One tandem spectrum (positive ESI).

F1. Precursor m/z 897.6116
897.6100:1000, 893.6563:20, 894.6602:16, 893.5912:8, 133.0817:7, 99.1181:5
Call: Tentative composition C44H90NaO16+. Another ion of the same compound would help confirm this. tR 417 s.
